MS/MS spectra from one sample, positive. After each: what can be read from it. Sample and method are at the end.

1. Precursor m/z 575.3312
[70.0654,100] [C4H8N+]  [72.0811,35] [C4H10N+]  [84.0445,9] [C4H6NO+]  [84.0808,10] [C5H10N+]  [86.0965,39] [C5H12N+]  [115.0867,20] [C5H11N2O+]  [116.0705,16] [C5H10NO2+]  [120.0807,40] [C8H10N+]  [127.0867,16] [C6H11N2O+]  [155.0813,9] [C7H11N2O2+]  [158.0928,10] [C6H12N3O2+]  [175.1194,9] [C6H15N4O2+]  [215.1139,14] [C8H15N4O3+]  [219.1490,11] [C13H19N2O+]  [255.1456,21] [C11H19N4O3+]  [312.1651,26]  [368.2162,13]  [575.3294,82] [precursor]
Interpretation: Likely formula C27H42N8O6 ([M+H]+, ion C27H43N8O6+). Eluted at 94 s.

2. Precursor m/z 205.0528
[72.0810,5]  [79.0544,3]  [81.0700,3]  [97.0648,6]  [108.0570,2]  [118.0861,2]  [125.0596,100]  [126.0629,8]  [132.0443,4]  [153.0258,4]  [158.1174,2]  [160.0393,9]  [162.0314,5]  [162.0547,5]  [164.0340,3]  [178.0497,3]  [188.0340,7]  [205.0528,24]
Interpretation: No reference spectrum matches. Formula candidates: C8H13O4S+, score 0.18. Fragments with one fitting formula: 125.0596 C7H9O2+, 97.0648 C6H9O+. Eluted at 95 s.

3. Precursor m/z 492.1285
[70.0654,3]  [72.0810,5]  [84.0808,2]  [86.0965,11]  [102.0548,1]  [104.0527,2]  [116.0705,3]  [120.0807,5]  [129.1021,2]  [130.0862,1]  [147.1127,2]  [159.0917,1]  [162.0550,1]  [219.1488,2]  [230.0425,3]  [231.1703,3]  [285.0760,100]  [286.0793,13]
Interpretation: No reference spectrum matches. No confident formula. Fragments with one fitting formula: 120.0807 C8H10N+, 86.0965 C5H12N+. Eluted at 95 s.

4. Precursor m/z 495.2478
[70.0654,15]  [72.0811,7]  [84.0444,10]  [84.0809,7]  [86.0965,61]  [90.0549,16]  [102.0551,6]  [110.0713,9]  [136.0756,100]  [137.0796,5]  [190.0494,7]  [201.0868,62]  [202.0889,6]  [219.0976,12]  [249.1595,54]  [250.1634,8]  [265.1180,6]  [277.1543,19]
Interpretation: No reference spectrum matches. No confident formula. Fragments with one fitting formula: 136.0756 C8H10NO+, 110.0713 C5H8N3+, 102.0551 C4H8NO2+, 90.0549 C3H8NO2+, 86.0965 C5H12N+, 84.0809 C5H10N+, 84.0444 C4H6NO+, 72.0811 C4H10N+, 70.0654 C4H8N+. Commonly read as 136.0756 (tyrosine immonium), 86.0965 (leucine or isoleucine immonium), 70.0654 (proline immonium), though other structures fit. Eluted at 98 s.

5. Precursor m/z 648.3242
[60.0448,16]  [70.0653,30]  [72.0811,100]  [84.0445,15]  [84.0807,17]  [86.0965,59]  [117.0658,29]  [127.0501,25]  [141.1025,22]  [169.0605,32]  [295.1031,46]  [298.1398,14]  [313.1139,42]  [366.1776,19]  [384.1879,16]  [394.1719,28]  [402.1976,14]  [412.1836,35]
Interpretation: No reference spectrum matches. No confident formula. Fragments with one fitting formula: 169.0605 C7H9N2O3+, 141.1025 C7H13N2O+, 127.0501 C5H7N2O2+, 117.0658 C4H9N2O2+, 86.0965 C5H12N+, 84.0807 C5H10N+, 84.0445 C4H6NO+, 72.0811 C4H10N+, 70.0653 C4H8N+, 60.0448 C2H6NO+. Commonly read as 84.0807 (lysine or pipecolate immonium), 84.0445 (glutamate or glutamine fragment), 70.0653 (proline immonium), though other structures fit. Eluted at 99 s.

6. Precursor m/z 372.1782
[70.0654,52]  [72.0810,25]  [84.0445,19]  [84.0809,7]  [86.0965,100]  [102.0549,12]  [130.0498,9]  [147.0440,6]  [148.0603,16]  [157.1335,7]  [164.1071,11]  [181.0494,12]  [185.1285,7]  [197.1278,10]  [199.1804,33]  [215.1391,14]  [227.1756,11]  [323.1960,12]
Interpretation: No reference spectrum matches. No confident formula. Fragments with one fitting formula: 164.1071 C10H14NO+, 157.1335 C8H17N2O+, 130.0498 C5H8NO3+, 102.0549 C4H8NO2+, 86.0965 C5H12N+, 84.0809 C5H10N+, 84.0445 C4H6NO+, 72.0810 C4H10N+, 70.0654 C4H8N+. Commonly read as 86.0965 (leucine or isoleucine immonium), 84.0445 (glutamate or glutamine fragment), 70.0654 (proline immonium), though other structures fit. Eluted at 105 s.

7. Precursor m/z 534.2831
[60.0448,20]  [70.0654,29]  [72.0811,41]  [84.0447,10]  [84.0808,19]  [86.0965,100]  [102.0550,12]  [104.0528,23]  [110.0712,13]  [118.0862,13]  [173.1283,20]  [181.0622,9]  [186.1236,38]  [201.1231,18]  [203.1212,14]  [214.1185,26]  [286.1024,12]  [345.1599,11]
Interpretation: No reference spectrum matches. No confident formula. Fragments with one fitting formula: 118.0862 C5H12NO2+, 110.0712 C5H8N3+, 102.0550 C4H8NO2+, 86.0965 C5H12N+, 84.0808 C5H10N+, 84.0447 C4H6NO+, 72.0811 C4H10N+, 70.0654 C4H8N+, 60.0448 C2H6NO+. Commonly read as 86.0965 (leucine or isoleucine immonium), 84.0808 (lysine or pipecolate immonium), 70.0654 (proline immonium), though other structures fit. Eluted at 113 s.

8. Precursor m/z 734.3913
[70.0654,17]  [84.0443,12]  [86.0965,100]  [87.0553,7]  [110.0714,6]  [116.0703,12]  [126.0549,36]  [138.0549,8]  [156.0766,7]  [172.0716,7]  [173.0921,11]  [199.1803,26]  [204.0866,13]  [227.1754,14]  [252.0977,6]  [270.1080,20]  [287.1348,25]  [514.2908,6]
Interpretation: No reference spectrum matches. No confident formula. Fragments with one fitting formula: 173.0921 C7H13N2O3+, 156.0766 C6H10N3O2+, 138.0549 C7H8NO2+, 126.0549 C6H8NO2+, 116.0703 C5H10NO2+, 87.0553 C3H7N2O+, 86.0965 C5H12N+, 84.0443 C4H6NO+, 70.0654 C4H8N+. Commonly read as 86.0965 (leucine or isoleucine immonium), 70.0654 (proline immonium), though other structures fit. Eluted at 115 s.

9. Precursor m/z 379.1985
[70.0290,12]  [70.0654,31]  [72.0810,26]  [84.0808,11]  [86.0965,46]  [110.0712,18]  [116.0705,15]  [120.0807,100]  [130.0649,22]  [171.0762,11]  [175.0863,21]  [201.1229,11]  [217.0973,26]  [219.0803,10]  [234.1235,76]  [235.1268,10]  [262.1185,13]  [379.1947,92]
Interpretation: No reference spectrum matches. No confident formula. Fragments with one fitting formula: 171.0762 C7H11N2O3+, 130.0649 C9H8N+, 120.0807 C8H10N+, 116.0705 C5H10NO2+, 110.0712 C5H8N3+, 86.0965 C5H12N+, 84.0808 C5H10N+, 72.0810 C4H10N+, 70.0654 C4H8N+, 70.0290 C3H4NO+. Commonly read as 130.0649 (indole methylene), 120.0807 (phenylalanine immonium), 110.0712 (histidine immonium), though other structures fit. Eluted at 117 s.

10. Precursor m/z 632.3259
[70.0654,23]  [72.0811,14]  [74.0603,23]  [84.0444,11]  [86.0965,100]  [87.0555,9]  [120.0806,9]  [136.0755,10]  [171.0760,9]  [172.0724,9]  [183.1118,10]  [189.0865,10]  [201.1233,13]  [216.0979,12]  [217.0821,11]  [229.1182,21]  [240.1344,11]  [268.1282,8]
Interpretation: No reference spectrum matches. No confident formula. Fragments with one fitting formula: 171.0760 C7H11N2O3+, 120.0806 C8H10N+, 87.0555 C3H7N2O+, 86.0965 C5H12N+, 84.0444 C4H6NO+, 74.0603 C3H8NO+, 72.0811 C4H10N+, 70.0654 C4H8N+. Commonly read as 86.0965 (leucine or isoleucine immonium), 70.0654 (proline immonium), though other structures fit. Eluted at 120 s.

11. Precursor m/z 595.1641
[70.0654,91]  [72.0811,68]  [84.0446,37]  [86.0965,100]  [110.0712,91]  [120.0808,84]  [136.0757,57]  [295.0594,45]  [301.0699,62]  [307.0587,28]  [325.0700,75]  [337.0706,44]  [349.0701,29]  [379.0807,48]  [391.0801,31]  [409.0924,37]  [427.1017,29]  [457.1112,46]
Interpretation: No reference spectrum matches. No confident formula. Fragments with one fitting formula: 136.0757 C8H10NO+, 120.0808 C8H10N+, 110.0712 C5H8N3+, 86.0965 C5H12N+, 84.0446 C4H6NO+, 72.0811 C4H10N+, 70.0654 C4H8N+. Commonly read as 136.0757 (tyrosine immonium), 120.0808 (phenylalanine immonium), 110.0712 (histidine immonium), though other structures fit. Eluted at 123 s.

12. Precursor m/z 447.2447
[70.0654,14] [C4H8N+]  [72.0810,10] [C4H10N+]  [74.0603,11] [C3H8NO+]  [86.0965,100] [C5H12N+]  [87.0997,6]  [118.0863,6] [C5H12NO2+]  [130.0650,6] [C9H8N+]  [159.0918,12] [C10H11N2+]  [170.0599,6] [C11H8NO+]  [173.1285,20] [C8H17N2O2+]  [187.1076,7] [C8H15N2O3+]  [187.1440,12] [C9H19N2O2+]  [197.1283,12] [C10H17N2O2+]  [201.1232,30] [C9H17N2O3+]  [215.1392,14] [C10H19N2O3+]  [219.1342,13] [C9H19N2O4+]  [229.1180,13] [C10H17N2O4+]  [233.1494,12] [C10H21N2O4+]
Interpretation: Likely formula C19H34N4O8 ([M+H]+, ion C19H35N4O8+). Eluted at 123 s.

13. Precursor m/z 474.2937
[70.0654,24] [C4H8N+]  [72.0810,21] [C4H10N+]  [74.0602,13] [C3H8NO+]  [84.0445,13] [C4H6NO+]  [84.0808,7] [C5H10N+]  [86.0965,100] [C5H12N+]  [132.1019,16] [C6H14NO2+]  [143.1177,9] [C7H15N2O+]  [157.1334,13] [C8H17N2O+]  [159.0765,19] [C6H11N2O3+]  [185.1283,18] [C9H17N2O2+]  [189.1233,13] [C8H17N2O3+]  [201.1231,10] [C9H17N2O3+]  [215.1387,8] [C10H19N2O3+]  [229.1180,8] [C10H17N2O4+]  [243.1332,9] [C11H19N2O4+]  [290.1706,15] [C12H24N3O5+]  [343.1978,6] [C15H27N4O5+]
Interpretation: Ion formula probably C21H40N5O7+. Eluted at 124 s.

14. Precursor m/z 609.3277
[70.0654,41] [C4H8N+]  [72.0810,30] [C4H10N+]  [84.0444,42] [C4H6NO+]  [86.0965,32] [C5H12N+]  [101.0710,100] [C4H9N2O+]  [118.0862,75] [C5H12NO2+]  [120.0806,16] [C8H10N+]  [136.0756,41] [C8H10NO+]  [182.1286,12] [C9H16N3O+]  [183.1129,19] [C9H15N2O2+]  [183.1488,14] [C10H19N2O+]  [200.1391,14] [C9H18N3O2+]  [228.1347,10] [C10H18N3O3+]  [235.1073,23] [C12H15N2O3+]  [237.1234,63] [C12H17N2O3+]  [265.1180,14] [C13H17N2O4+]  [327.2026,10] [C15H27N4O4+]  [393.1768,26] [C18H25N4O6+]
Interpretation: Ion formula probably C33H45N4O7+. The call may need more than this one scan. Eluted at 125 s.

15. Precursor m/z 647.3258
[70.0654,61] [C4H8N+]  [72.0811,16] [C4H10N+]  [74.0603,13] [C3H8NO+]  [84.0444,18] [C4H6NO+]  [84.0807,13] [C5H10N+]  [86.0965,100] [C5H12N+]  [102.0550,17] [C4H8NO2+]  [116.0705,14] [C5H10NO2+]  [120.0808,17] [C8H10N+]  [132.1019,16] [C6H14NO2+]  [136.0757,29] [C8H10NO+]  [143.1178,54] [C7H15N2O+]  [171.1130,26] [C8H15N2O2+]  [215.1390,18] [C10H19N2O3+]  [217.0822,13]  [233.1496,16]  [245.0768,28]  [286.1389,16] [C12H20N3O5+]
Interpretation: Likely formula C27H46N6O12 ([M+H]+, ion C27H47N6O12+). Eluted at 131 s.

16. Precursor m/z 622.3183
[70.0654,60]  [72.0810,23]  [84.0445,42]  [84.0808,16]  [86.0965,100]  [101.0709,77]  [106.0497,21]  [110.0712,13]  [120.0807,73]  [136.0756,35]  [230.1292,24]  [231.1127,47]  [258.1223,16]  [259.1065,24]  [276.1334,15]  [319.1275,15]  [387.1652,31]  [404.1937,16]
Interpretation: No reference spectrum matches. Formula candidates: C27H48N3O13+, score 0.12. Fragments with one fitting formula: 136.0756 C8H10NO+, 120.0807 C8H10N+, 110.0712 C5H8N3+, 106.0497 C3H8NO3+, 101.0709 C4H9N2O+, 86.0965 C5H12N+, 84.0808 C5H10N+, 84.0445 C4H6NO+, 72.0810 C4H10N+, 70.0654 C4H8N+. Commonly read as 136.0756 (tyrosine immonium), 120.0807 (phenylalanine immonium), 86.0965 (leucine or isoleucine immonium), though other structures fit. Eluted at 133 s.

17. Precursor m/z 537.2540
[84.0444,8] [C4H6NO+]  [86.0964,13] [C5H12N+]  [102.0549,11] [C4H8NO2+]  [117.0333,4] [C8H5O+]  [120.0807,71] [C8H10N+]  [121.0841,5]  [132.1018,13] [C6H14NO2+]  [145.0283,40] [C9H5O2+]  [151.0389,11] [C8H7O3+]  [177.0545,100] [C10H9O3+]  [178.0578,11]  [186.0911,8] [C12H12NO+]  [197.1282,24] [C10H17N2O2+]  [243.1336,34] [C11H19N2O4+]  [249.1230,29] [C13H17N2O3+]  [261.1438,6] [C11H21N2O5+]  [277.1175,22] [C14H17N2O4+]  [406.1606,5] [C19H24N3O7+]
Interpretation: Likely formula C25H36N4O9 ([M+H]+, ion C25H37N4O9+). Eluted at 135 s.
Possible structures for C25H36N4O9 [M+H]+ (probability): 0.11 CCC(C)C(NC(=O)C(CCC(=O)O)NC(=O)C(CCC(=O)O)NC(=O)C(N)Cc1ccccc1)C(=O)O | 0.05 CC(C)CC(NC(=O)C(CCC(=O)O)NC(=O)C(Cc1ccccc1)NC(=O)C(N)CCC(=O)O)C(=O)O (in silico) | 0.03 CCC(C)C(NC(=O)C(CCC(=O)O)NC(=O)C(Cc1ccccc1)NC(=O)C(N)CCC(=O)O)C(=O)O (in silico) | 0.03 CC(C)CC(NC(=O)C(CCC(=O)O)NC(=O)C(CCC(=O)O)NC(=O)C(N)Cc1ccccc1)C(=O)O (in silico) | 0.78 something else

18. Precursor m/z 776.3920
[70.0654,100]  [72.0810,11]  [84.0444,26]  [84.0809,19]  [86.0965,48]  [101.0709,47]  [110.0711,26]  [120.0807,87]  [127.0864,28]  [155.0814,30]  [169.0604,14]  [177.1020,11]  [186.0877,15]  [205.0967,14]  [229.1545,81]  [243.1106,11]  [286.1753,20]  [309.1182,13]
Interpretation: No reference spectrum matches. No confident formula. Fragments with one fitting formula: 169.0604 C7H9N2O3+, 155.0814 C7H11N2O2+, 120.0807 C8H10N+, 110.0711 C5H8N3+, 101.0709 C4H9N2O+, 86.0965 C5H12N+, 84.0809 C5H10N+, 84.0444 C4H6NO+, 72.0810 C4H10N+, 70.0654 C4H8N+. Commonly read as 120.0807 (phenylalanine immonium), 110.0711 (histidine immonium), 86.0965 (leucine or isoleucine immonium), though other structures fit. Eluted at 136 s.

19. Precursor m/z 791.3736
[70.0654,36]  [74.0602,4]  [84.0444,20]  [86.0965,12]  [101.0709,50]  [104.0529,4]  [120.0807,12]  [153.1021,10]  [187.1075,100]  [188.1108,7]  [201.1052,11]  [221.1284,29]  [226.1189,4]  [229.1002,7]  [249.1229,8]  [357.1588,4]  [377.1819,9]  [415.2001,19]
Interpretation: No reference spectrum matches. No confident formula. Fragments with one fitting formula: 120.0807 C8H10N+, 101.0709 C4H9N2O+, 86.0965 C5H12N+, 84.0444 C4H6NO+, 70.0654 C4H8N+. Commonly read as 84.0444 (glutamate or glutamine fragment), 70.0654 (proline immonium), though other structures fit. Eluted at 137 s.

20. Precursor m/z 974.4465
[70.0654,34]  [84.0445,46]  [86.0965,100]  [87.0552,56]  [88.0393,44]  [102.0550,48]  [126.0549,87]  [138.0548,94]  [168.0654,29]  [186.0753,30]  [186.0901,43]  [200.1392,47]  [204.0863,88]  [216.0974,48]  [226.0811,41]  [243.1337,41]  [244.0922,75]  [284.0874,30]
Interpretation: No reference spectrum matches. No confident formula. Fragments with one fitting formula: 126.0549 C6H8NO2+, 102.0550 C4H8NO2+, 88.0393 C3H6NO2+, 87.0552 C3H7N2O+, 86.0965 C5H12N+, 84.0445 C4H6NO+, 70.0654 C4H8N+. Commonly read as 84.0445 (glutamate or glutamine fragment), 70.0654 (proline immonium), though other structures fit. Eluted at 143 s.

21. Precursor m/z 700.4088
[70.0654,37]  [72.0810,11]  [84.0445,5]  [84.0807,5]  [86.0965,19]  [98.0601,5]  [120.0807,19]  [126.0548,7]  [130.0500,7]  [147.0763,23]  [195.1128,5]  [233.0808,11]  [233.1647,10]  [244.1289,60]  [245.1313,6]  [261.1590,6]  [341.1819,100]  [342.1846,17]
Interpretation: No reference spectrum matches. No confident formula. Fragments with one fitting formula: 147.0763 C5H11N2O3+, 130.0500 C5H8NO3+, 120.0807 C8H10N+, 86.0965 C5H12N+, 72.0810 C4H10N+, 70.0654 C4H8N+. Commonly read as 120.0807 (phenylalanine immonium), 86.0965 (leucine or isoleucine immonium), 70.0654 (proline immonium), though other structures fit. Eluted at 145 s.

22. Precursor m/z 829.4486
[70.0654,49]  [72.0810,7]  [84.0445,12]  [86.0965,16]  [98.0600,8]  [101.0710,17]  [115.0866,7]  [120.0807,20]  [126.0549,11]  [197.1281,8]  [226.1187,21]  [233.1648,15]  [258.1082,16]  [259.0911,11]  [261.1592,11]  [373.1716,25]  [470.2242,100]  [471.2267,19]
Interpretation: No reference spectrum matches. No confident formula. Fragments with one fitting formula: 126.0549 C6H8NO2+, 120.0807 C8H10N+, 115.0866 C5H11N2O+, 101.0710 C4H9N2O+, 98.0600 C5H8NO+, 86.0965 C5H12N+, 84.0445 C4H6NO+, 72.0810 C4H10N+, 70.0654 C4H8N+. Commonly read as 120.0807 (phenylalanine immonium), 86.0965 (leucine or isoleucine immonium), 70.0654 (proline immonium), though other structures fit. Eluted at 146 s.

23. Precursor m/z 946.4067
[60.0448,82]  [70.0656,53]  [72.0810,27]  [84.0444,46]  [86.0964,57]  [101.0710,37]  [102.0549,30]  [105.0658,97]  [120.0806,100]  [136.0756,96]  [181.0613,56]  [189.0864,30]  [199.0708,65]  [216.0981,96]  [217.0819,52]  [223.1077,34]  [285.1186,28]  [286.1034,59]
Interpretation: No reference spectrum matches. No confident formula. Fragments with one fitting formula: 136.0756 C8H10NO+, 120.0806 C8H10N+, 105.0658 C3H9N2O2+, 102.0549 C4H8NO2+, 101.0710 C4H9N2O+, 86.0964 C5H12N+, 84.0444 C4H6NO+, 72.0810 C4H10N+, 70.0656 C4H8N+, 60.0448 C2H6NO+. Commonly read as 136.0756 (tyrosine immonium), 120.0806 (phenylalanine immonium), 86.0964 (leucine or isoleucine immonium), though other structures fit. Eluted at 149 s.

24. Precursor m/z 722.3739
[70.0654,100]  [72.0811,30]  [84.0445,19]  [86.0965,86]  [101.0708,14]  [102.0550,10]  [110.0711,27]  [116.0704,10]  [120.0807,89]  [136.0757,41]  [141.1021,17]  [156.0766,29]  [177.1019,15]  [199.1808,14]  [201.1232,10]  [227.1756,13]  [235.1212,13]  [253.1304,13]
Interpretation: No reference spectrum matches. No confident formula. Fragments with one fitting formula: 156.0766 C6H10N3O2+, 136.0757 C8H10NO+, 120.0807 C8H10N+, 116.0704 C5H10NO2+, 110.0711 C5H8N3+, 102.0550 C4H8NO2+, 101.0708 C4H9N2O+, 86.0965 C5H12N+, 84.0445 C4H6NO+, 72.0811 C4H10N+, 70.0654 C4H8N+. Commonly read as 136.0757 (tyrosine immonium), 120.0807 (phenylalanine immonium), 110.0711 (histidine immonium), though other structures fit. Eluted at 149 s.

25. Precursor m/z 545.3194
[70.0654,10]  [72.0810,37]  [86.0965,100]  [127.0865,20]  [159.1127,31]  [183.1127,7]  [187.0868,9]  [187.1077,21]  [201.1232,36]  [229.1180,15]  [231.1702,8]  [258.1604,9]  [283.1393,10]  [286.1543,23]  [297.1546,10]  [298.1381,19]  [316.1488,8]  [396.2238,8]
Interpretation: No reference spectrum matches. No confident formula. Fragments with one fitting formula: 159.1127 C7H15N2O2+, 127.0865 C6H11N2O+, 86.0965 C5H12N+, 72.0810 C4H10N+, 70.0654 C4H8N+. Commonly read as 86.0965 (leucine or isoleucine immonium), though other structures fit. Eluted at 153 s.

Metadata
Sample origin: Mus musculus
Acquired on: Q Exactive
Study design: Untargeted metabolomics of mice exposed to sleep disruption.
Preparation in this study: C18 reversed-phase UHPLC with Thermo Q Exactive, positive polarity LC-MS/MS.
Method: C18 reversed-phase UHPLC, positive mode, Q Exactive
Strain: C57BL/6N
Treatment: sleep disruption (group not specified)
Title: ONR MouseStudy
